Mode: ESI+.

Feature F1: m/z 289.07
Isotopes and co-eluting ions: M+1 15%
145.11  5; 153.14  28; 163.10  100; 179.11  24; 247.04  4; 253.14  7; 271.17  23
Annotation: Best ion formula, uncertain: C15H13O6+. This spectrum alone may not be enough to confirm it. Observed at 28.2 min. Collision energy 35.

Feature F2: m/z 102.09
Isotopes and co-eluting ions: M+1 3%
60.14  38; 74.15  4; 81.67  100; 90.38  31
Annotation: The ion is C5H12NO+. This scan alone may not settle the call. Observed at 30.0 min. Collision energy 35.

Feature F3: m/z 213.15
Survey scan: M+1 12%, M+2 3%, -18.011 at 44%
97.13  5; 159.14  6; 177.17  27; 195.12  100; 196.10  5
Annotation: Best ion formula, uncertain: C12H21O3+. This scan alone may not settle the call. Observed at 31.0 min. Collision energy 35.

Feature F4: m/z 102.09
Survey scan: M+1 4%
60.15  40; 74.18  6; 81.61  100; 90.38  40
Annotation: Best ion formula, uncertain: C5H12NO+. This scan alone may not settle the call. Observed at 31.7 min. Collision energy 35.

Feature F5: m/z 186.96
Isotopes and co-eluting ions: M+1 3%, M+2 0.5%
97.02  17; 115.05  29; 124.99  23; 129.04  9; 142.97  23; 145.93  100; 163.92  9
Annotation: Likely inorganic or metal-containing ion. This scan alone may not settle the call. Observed at 31.6 min. Collision energy 35.

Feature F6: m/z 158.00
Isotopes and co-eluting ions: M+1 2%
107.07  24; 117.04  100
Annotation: Likely inorganic or metal-containing ion. This scan alone may not settle the call. Observed at 29.4 min. Collision energy 35.

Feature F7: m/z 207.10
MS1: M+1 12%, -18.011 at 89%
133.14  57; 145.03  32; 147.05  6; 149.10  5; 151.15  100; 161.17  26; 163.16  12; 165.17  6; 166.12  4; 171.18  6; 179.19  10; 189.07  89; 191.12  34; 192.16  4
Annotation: Best ion formula, uncertain: C12H15O3+. Another ion of the same compound would help confirm this. Observed at 30.1 min. Collision energy 35.

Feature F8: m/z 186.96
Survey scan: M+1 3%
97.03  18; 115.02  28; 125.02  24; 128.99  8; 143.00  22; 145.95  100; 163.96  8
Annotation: Likely inorganic or metal-containing ion. This scan alone may not settle the call. Observed at 30.2 min. Collision energy 35.

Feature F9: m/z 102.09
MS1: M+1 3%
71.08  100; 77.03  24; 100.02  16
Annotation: Best ion formula, uncertain: C5H12NO+. Observed at 28.0 min. Collision energy 35.

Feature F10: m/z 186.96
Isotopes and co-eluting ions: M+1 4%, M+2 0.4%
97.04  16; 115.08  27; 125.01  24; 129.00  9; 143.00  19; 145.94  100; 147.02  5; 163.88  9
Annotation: Likely inorganic or metal-containing ion. This scan alone may not settle the call. Observed at 29.3 min. Collision energy 35.

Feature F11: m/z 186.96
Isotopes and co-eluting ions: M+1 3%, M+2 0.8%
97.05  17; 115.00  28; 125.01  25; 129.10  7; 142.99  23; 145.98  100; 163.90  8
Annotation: Likely inorganic or metal-containing ion. This scan alone may not settle the call. Observed at 28.6 min. Collision energy 35.

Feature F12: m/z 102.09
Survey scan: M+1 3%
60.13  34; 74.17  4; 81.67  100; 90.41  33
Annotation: Best ion formula, uncertain: C5H12NO+. This scan alone may not settle the call. Observed at 29.0 min. Collision energy 35.

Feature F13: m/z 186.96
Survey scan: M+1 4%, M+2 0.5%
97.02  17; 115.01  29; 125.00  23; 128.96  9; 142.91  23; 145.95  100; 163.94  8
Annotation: Likely inorganic or metal-containing ion. This scan alone may not settle the call. Observed at 31.0 min. Collision energy 35.

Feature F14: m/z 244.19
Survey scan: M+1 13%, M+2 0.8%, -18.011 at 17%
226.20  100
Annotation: The ion is C13H26NO3+. This scan alone may not settle the call. Observed at 31.6 min. Collision energy 35.

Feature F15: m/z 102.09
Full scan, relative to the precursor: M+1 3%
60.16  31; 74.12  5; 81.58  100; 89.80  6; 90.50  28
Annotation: Best ion formula, uncertain: C5H12NO+. This scan alone may not settle the call. Observed at 29.5 min. Collision energy 35.

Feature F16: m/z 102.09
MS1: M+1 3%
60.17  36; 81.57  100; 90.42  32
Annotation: Best ion formula, uncertain: C5H12NO+. This scan alone may not settle the call. Observed at 30.8 min. Collision energy 35.

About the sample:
Listed for the study as a whole: Physcomitrium patens, blank sample
MS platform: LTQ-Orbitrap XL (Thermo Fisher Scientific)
This injection: tissue: gametophore; treatment: control; organism: Physcomitrium patens
Title: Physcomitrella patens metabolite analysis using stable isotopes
